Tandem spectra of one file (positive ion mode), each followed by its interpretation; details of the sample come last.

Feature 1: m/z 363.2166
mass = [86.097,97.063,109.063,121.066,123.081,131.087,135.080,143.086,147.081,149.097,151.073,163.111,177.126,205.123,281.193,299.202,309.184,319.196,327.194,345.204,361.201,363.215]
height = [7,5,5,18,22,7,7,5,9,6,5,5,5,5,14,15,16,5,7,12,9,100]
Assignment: Losses from the precursor: 2 H2O to 327.194, 3 H2O to 309.184, CH2O2 + H2O to 299.202. Fragments with one fitting formula: 149.097 C10H13O+, 143.086 C11H11+, 123.081 C8H11O+, 86.097 C5H12N+. Commonly read as 86.097 (leucine or isoleucine immonium), though other structures fit. Retention time: 4.3 min.

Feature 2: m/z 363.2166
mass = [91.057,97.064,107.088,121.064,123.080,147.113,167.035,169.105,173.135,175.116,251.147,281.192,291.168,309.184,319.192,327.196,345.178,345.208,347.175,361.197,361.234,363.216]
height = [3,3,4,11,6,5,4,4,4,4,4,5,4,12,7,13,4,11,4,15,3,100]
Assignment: Likely formula C21H30O5 ([M+H]+, ion C21H31O5+). Retention time: 4.3 min.

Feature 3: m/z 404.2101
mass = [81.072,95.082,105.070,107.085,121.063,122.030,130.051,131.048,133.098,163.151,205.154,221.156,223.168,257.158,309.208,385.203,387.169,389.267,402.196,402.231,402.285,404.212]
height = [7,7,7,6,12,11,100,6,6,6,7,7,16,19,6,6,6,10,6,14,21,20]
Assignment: Tentative composition C19H34NO6S+. Retention time: 4.3 min.

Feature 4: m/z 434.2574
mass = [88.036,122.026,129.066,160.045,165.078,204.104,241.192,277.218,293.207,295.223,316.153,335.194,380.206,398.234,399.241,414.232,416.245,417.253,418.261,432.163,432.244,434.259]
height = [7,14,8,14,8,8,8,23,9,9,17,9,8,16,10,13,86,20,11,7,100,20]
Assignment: Losses from the precursor: H2O to 416.245. Retention time: 4.3 min.

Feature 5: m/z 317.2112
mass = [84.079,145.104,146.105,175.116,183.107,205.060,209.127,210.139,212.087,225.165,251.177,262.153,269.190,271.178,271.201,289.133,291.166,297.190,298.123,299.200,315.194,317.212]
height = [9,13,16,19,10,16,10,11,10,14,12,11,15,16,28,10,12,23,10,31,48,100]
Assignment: Losses from the precursor: H2O to 299.200. Retention time: 4.3 min.

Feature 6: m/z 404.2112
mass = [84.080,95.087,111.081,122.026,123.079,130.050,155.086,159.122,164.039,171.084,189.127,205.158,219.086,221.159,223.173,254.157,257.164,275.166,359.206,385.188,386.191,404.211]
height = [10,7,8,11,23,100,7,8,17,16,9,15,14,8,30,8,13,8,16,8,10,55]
ion = ["C5H10N+","C7H11+","C7H11O+","","","C5H8NO3+","C12H11+","","C5H10NO3S+","C9H15OS+","C13H17O+","C14H21O+","C9H15O6+","","","C14H24NOS+","","","","","","precursor"]
Assignment: Tentative composition C19H34NO6S+. A better scan would help confirm this. (p = 0.79). Retention time: 4.4 min.

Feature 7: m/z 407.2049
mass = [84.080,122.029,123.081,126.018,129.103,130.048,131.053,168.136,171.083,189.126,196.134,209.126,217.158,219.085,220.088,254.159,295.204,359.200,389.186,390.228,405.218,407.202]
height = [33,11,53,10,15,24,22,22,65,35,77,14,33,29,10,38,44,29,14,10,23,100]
ion = ["C5H10N+","","C8H11O+","C5H4NO3+","C6H13N2O+","","C6H11OS+","","C9H15OS+","","C11H18NO2+","","C15H21O+","C13H15OS+","","C14H24NOS+","C13H31N2O3S+","C17H31N2O4S+ (CH4S lost)","","","","precursor"]
Assignment: Likely formula C18H34N2O4S2 ([M+H]+, ion C18H35N2O4S2+). Likely class: Carboxylic acids and derivatives. A better scan would help confirm this. (p = 0.77). Retention time: 4.4 min.

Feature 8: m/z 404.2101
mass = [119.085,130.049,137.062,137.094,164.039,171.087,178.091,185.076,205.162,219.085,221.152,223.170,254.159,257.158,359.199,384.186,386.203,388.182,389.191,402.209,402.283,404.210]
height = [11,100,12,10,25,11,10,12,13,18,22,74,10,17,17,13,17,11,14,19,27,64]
ion = ["C9H11+","C5H8NO3+","","","","","","","C11H25OS+","","","C14H23O2+","","C14H25O2S+","","","","","","","","precursor"]
Assignment: Tentative composition C19H34NO6S+. A better scan would help confirm this. (p = 0.81). Retention time: 4.4 min.

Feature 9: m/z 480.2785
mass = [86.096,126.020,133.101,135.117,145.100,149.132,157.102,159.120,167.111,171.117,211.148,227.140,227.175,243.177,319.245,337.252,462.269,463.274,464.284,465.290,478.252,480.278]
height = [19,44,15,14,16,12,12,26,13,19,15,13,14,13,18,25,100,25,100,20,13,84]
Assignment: Composition C26H42NO5S+; not identified further. Retention time: 4.4 min.

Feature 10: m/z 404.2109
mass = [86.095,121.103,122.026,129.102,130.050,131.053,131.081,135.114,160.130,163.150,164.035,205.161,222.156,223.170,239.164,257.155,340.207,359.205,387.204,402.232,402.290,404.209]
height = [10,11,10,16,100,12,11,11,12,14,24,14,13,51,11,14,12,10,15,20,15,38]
ion = ["C5H12N+","","","","C5H8NO3+","","","","","","C8H6NO3+","C11H25OS+","","C14H23O2+","C14H23O3+","","","","","","","precursor"]
Assignment: Tentative composition C19H34NO6S+. (p = 0.56). Retention time: 4.5 min.

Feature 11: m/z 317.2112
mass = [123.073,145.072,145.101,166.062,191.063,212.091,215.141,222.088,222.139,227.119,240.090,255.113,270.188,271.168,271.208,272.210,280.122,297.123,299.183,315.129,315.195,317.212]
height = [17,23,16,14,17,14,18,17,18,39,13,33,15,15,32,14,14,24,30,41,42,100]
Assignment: Losses from the precursor: C2H6O to 271.168. Fragments with one fitting formula: 145.101 C11H13+. Retention time: 4.5 min.

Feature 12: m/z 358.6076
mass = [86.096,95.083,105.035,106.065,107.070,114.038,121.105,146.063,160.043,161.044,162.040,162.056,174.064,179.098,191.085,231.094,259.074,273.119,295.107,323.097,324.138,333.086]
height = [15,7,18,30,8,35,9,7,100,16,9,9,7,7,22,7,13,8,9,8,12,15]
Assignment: Fragments with one fitting formula: 106.065 C7H8N+, 86.096 C5H12N+. Commonly read as 86.096 (leucine or isoleucine immonium), though other structures fit. Retention time: 4.5 min.

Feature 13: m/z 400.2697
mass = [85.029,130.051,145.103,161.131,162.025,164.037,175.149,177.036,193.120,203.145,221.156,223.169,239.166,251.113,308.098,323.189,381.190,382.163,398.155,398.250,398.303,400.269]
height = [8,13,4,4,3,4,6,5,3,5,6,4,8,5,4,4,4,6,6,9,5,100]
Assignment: Likely formula C21H37NO6 ([M+H]+, ion C21H38NO6+). Retention time: 4.5 min.

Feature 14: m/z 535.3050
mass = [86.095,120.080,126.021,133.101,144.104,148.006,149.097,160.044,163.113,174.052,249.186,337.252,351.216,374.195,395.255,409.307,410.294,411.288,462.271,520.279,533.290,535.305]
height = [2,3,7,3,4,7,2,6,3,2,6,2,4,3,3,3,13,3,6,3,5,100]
ion = ["C5H12N+","C8H10N+","","C10H13+","","C4H6NO3S+","","C6H10NO2S+","C11H15O+","","C16H25O2+","","C20H31O5+","C18H30O8+•","","","C20H44NO5S+","","","C24H44N2O8S+•","","precursor"]
Assignment: Likely formula C25H46N2O8S ([M+H]+, ion C25H47N2O8S+). A better scan would help confirm this. (p = 0.72). Retention time: 4.5 min.
Structure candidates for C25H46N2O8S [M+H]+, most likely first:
  0.15 C[N+](C)(C)CC(CC(=O)[O-])OC(=O)CCCCCCCC=CCCCCCC(=O)NCCS(=O)(=O)O (in silico)
  0.85 something else

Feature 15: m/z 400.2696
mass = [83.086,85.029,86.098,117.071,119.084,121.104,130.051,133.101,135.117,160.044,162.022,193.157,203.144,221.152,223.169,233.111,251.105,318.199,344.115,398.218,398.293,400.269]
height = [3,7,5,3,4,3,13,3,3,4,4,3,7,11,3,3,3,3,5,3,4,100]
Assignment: Tentative composition C21H38NO6+. Retention time: 4.5 min.

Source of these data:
Source: Mus musculus
Acquired on: maXis
Preparation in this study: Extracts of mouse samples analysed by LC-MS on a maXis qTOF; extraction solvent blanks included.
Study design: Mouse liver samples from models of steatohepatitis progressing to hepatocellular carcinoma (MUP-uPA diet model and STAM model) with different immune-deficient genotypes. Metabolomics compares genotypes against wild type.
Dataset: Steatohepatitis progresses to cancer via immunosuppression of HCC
